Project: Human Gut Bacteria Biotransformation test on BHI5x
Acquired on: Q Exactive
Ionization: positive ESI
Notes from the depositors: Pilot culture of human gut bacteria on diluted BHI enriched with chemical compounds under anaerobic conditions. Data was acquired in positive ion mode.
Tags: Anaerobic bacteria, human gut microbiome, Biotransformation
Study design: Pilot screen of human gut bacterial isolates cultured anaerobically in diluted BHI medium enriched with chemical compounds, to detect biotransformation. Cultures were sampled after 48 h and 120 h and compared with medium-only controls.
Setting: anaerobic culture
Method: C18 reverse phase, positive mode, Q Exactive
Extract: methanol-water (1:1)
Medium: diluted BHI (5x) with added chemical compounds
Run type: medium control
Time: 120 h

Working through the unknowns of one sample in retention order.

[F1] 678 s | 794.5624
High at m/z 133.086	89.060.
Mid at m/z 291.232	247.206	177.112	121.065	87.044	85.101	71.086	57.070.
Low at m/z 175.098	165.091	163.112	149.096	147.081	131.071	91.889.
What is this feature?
Low-mass fragments fit 149.096 C10H13O+, 133.086 C6H13O3+, 131.071 C6H11O3+, 121.065 C8H9O+, 89.060 C4H9O2+, 87.044 C4H7O2+, 85.101 C6H13+, 71.086 C5H11+, 57.070 C4H9+. Commonly read as 133.086 (polyethylene glycol unit), 89.060 (polyethylene glycol unit), though other structures fit.

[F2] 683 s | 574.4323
High at m/z 133.086	89.060.
Mid at m/z 574.431 [C31H60NO8+ precursor]	529.374 [C29H53O8+]	403.234 [C20H35O8+]	291.232 [C19H31O2+]	247.206 [C17H27O+]	209.118 [C12H17O3+]	177.113	165.091 [C10H13O2+]	121.065 [C8H9O+]	87.044 [C4H7O2+]	85.102 [C6H13+]	71.086 [C5H11+]	57.071 [C4H9+].
Low at m/z 335.259	147.081 [C10H11O+]	93.070 [C7H9+].
Which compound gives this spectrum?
Tentatively CCCCCCCCCc1ccc(OCCOCCOCCOCCOCCOCCOCCOCC)cc1 or a related isomer (C31H56O8, [M+NH4]+). (p = 0.51)

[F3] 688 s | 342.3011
High at m/z 173.133 [C13H17+]	133.101 [C10H13+].
Mid at m/z 322.227	301.215	255.211	147.117 [C11H15+]	131.086 [C10H11+]	109.101 [C8H13+].
Low at m/z 297.224	285.174	217.127	185.133 [C14H17+]	159.117 [C12H15+]	112.028	95.086 [C7H11+]	74.097 [C4H12N+]	71.086 [C5H11+]	57.070 [C4H9+].
What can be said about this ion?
Best ion formula, uncertain: C20H40NO3+. This spectrum alone may not be enough to confirm it. (p = 0.66)

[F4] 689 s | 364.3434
High at m/z 151.097 [C6H15O4+]	89.060.
Mid at m/z 133.086.
Low at m/z 364.343 [C20H46NO4+ precursor]	323.255	196.126	195.123	158.965	107.070 [C4H11O3+]	91.887	90.977	90.063	74.097.
Which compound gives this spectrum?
Tentatively 2-[2-(2-tetradecoxyethoxy)ethoxy]ethanol, CCCCCCCCCCCCCCOCCOCCOCCO or a related isomer (C20H42O4, [M+NH4]+). Class: Organooxygen compounds. (p = 0.50).
Chance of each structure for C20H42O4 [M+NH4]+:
- 50% 2-[2-(2-tetradecoxyethoxy)ethoxy]ethanol, CCCCCCCCCCCCCCOCCOCCOCCO
- 5% 2-[2-(2-tetradecan-2-yloxyethoxy)ethoxy]ethanol, CCCCCCCCCCCCC(C)OCCOCCOCCO
- 45% none of these

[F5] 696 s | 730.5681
High at m/z 133.086 [C6H13O3+]	89.060 [C4H9O2+].
Mid at m/z 177.113 [C8H17O4+].
Low at m/z 511.779	221.138 [C10H21O5+]	148.865	100.075	91.891	87.044 [C4H7O2+].
What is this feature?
Likely formula C37H76O12 ([M+NH4]+, ion C37H80NO12+). Class: Organooxygen compounds. (p = 0.81).
Chance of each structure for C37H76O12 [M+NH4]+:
- 44% CCCCCCCCCCCCCCCOCCOCCOCCOCCOCCOCCOCCOCCOCCOCCOCCO
- 56% none of these

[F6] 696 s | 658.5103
High at m/z 133.086 [C6H13O3+]	89.060 [C4H9O2+].
Mid at m/z 177.112 [C8H17O4+].
Low at m/z 459.282 [C20H43O11+]	87.044 [C4H7O2+].
Best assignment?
Likely formula C33H68O11 ([M+NH4]+, ion C33H72NO11+). (p = 0.78).
Chance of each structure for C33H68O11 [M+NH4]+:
- 23% C13-Alcohol-10-ethoxylate, CCCCCCCCCCCCCOCCOCCOCCOCCOCCOCCOCCOCCOCCOCCO
- 20% CCCCCCCCCCCC(C)OCCOCCOCCOCCOCCOCCOCCOCCOCCOCCO
- 5% CC(C)CCCCCCCCCCOCCOCCOCCOCCOCCOCCOCCOCCOCCOCCO
- 52% none of these

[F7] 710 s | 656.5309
High at m/z 133.086	89.060.
Mid at m/z 415.254 [C18H39O10+]	177.112.
Low at m/z 563.422	549.137	473.128	315.006	191.963	171.087	131.071 [C6H11O3+]	87.045 [C4H7O2+]	57.057.
What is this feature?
Likely formula C34H70O10 ([M+NH4]+, ion C34H74NO10+). (p = 0.79).
Chance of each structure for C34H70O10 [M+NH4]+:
- 42% CCCCCCCCCCCCCCCCOCCOCCOCCOCCOCCOCCOCCOCCOCCO
- 58% none of these

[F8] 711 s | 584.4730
High at m/z 133.086 [C6H13O3+]	89.060 [C4H9O2+].
Mid at m/z 371.228 [C16H35O9+]	177.112 [C8H17O4+].
Identity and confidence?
Tentatively CCCCCCCCCCCCCCOCCOCCOCCOCCOCCOCCOCCOCCO or a related isomer (C30H62O9, [M+NH4]+). (p = 0.60).
Chance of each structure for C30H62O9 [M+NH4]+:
- 60% CCCCCCCCCCCCCCOCCOCCOCCOCCOCCOCCOCCOCCO
- 40% none of these

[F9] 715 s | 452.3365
High at m/z 239.149	149.024 [C8H5O3+]	133.086	89.060.
Mid at m/z 167.034 [C8H7O4+]	71.086 [C5H11+]	57.071 [C4H9+].
Low at m/z 389.270 [C24H37O4+]	279.159 [C16H23O4+]	239.171	195.123 [C8H19O5+]	182.920	177.113	156.809	69.071 [C5H9+].
Which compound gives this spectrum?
Likely formula C26H42O5 ([M+NH4]+, ion C26H46NO5+). (p = 0.81)
